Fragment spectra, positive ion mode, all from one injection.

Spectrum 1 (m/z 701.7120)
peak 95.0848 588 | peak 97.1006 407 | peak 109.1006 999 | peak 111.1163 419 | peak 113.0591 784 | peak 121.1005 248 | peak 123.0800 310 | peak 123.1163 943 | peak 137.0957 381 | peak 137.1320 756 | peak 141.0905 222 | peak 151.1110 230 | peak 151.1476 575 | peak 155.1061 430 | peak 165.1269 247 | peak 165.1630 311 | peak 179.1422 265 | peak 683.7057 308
Ion formula probably C48H93O2+. This scan alone may not settle the call. tR 70.1 min.
Fragment ions: 683.7057 C48H91O+ loss of H2O; 179.1422 C12H19O+; 165.1630 C12H21+; 165.1269 C11H17O+; 155.1061 C9H15O2+; 151.1476 C11H19+; 151.1110 C10H15O+; 141.0905 C8H13O2+; 137.1320 C10H17+; 137.0957 C9H13O+; 123.1163 C9H15+; 123.0800 C8H11O+; 121.1005 C9H13+; 113.0591 C6H9O2+; 111.1163 C8H15+; 109.1006 C8H13+; 97.1006 C7H13+; 95.0848 C7H11+

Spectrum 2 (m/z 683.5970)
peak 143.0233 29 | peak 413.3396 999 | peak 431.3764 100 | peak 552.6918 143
Ion formula probably C42H83O4S+. This scan alone may not settle the call. Much of the strong signal is not assigned to this ion. tR 70.4 min.

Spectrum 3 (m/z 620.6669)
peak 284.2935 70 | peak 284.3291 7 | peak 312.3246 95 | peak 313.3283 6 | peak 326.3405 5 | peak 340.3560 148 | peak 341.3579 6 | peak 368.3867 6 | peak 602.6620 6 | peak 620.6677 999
Ion formula probably C42H86NO+. tR 70.4 min.
Fragment ions: 620.6677 C42H86NO+ precursor; 340.3560 C22H46NO+; 312.3246 C20H42NO+; 284.3291 C19H42N+; 284.2935 C18H38NO+
Chance of each structure for C42H85NO [M+H]+: N-icosyldocosanamide, CCCCCCCCCCCCCCCCCCCCCC(=O)NCCCCCCCCCCCCCCCCCCCC, p=0.30; N-docosylicosanamide, CCCCCCCCCCCCCCCCCCCCCCNC(=O)CCCCCCCCCCCCCCCCCCC, p=0.12; N-tetracosyloctadecanamide, CCCCCCCCCCCCCCCCCCCCCCCCNC(=O)CCCCCCCCCCCCCCCCC, p=0.06; not listed, p=0.52

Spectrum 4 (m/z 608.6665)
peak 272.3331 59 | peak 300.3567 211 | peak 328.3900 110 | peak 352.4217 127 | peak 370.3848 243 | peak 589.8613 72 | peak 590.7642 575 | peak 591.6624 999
Ion formula probably C41H86NO+. tR 70.5 min.

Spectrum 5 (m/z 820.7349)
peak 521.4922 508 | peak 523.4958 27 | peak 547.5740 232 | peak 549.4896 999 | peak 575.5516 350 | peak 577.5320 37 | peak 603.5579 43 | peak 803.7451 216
The ion is C51H98NO6+. This scan alone may not settle the call. tR 70.6 min.

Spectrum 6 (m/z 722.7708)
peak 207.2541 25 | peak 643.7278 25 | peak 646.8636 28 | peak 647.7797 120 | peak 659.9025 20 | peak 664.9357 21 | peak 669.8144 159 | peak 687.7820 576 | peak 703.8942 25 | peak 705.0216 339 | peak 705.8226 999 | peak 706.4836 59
Ion formula probably C48H100NO2+. This scan alone may not settle the call. Much of the strong signal is not assigned to this ion. tR 70.6 min.

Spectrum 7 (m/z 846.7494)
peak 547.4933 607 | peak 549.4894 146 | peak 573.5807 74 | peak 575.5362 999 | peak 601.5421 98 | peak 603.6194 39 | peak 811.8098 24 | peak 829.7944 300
Ion formula probably C53H100NO6+. Class: Glycerolipids. tR 70.6 min.
Fragment ions: 575.5362 C38H71O3+; 547.4933 C35H65NO3+•

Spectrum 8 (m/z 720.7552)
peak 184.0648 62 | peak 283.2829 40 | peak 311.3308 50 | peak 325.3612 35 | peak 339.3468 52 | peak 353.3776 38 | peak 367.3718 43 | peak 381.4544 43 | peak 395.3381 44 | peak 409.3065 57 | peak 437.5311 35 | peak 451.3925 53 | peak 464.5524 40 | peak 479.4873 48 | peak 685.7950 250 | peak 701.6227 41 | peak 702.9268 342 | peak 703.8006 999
Ion formula probably C48H98NO2+. This scan alone may not settle the call. Much of the strong signal is not assigned to this ion. tR 70.7 min.

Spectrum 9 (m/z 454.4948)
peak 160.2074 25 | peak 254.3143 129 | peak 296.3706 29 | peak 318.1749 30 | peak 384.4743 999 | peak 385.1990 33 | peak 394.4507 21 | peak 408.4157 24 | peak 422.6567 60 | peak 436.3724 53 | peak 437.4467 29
The ion is C30H64NO+. This scan alone may not settle the call. tR 70.7 min.

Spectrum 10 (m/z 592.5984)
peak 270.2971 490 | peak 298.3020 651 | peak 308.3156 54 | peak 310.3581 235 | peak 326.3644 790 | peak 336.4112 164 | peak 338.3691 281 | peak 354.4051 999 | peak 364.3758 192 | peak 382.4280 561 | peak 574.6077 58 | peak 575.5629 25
Ion formula probably C39H78NO2+. This scan alone may not settle the call. Much of the strong signal is not assigned to this ion. tR 70.7 min.

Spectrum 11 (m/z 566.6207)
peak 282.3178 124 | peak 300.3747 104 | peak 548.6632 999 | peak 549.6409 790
Reads as inorganic or metal-containing ion. tR 70.8 min.

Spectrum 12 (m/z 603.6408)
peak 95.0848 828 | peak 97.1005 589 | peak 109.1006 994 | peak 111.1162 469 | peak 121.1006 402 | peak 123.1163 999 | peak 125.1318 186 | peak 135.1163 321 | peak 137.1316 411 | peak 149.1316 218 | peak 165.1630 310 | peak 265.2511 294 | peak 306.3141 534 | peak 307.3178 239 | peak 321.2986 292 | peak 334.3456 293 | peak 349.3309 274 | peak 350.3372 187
Ion formula probably C42H83O+. This scan alone may not settle the call. tR 70.8 min.
Fragment ions: 265.2511 C18H33O+; 165.1630 C12H21+; 149.1316 C11H17+; 137.1316 C10H17+; 135.1163 C10H15+; 125.1318 C9H17+; 123.1163 C9H15+; 121.1006 C9H13+; 111.1162 C8H15+; 109.1006 C8H13+; 97.1005 C7H13+; 95.0848 C7H11+

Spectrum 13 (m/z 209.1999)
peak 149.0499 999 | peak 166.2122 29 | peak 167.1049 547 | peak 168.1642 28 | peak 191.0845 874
The ion is C13H25N2+. This scan alone may not settle the call. Much of the strong signal is not assigned to this ion. tR 70.8 min.

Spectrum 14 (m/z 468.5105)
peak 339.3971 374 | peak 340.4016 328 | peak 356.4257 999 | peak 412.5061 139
The ion is C31H66NO+. This scan alone may not settle the call. tR 70.9 min.

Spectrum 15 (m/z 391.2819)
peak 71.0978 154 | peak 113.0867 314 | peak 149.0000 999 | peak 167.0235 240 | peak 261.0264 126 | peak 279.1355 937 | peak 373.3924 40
Ion formula probably C24H39O4+. This scan alone may not settle the call. Much of the strong signal is not assigned to this ion. tR 71.0 min.

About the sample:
Species: Homo sapiens
Acquired on: LTQ Orbitrap Velos
Sample: time: 12 h; material: primary human microvascular endothelial cells; extract: MPLEx chloroform phase (lipids); method: lipidomics, positive mode, HSS T3 column, LTQ Orbitrap Velos; treatment: icMERS-CoV infection
Data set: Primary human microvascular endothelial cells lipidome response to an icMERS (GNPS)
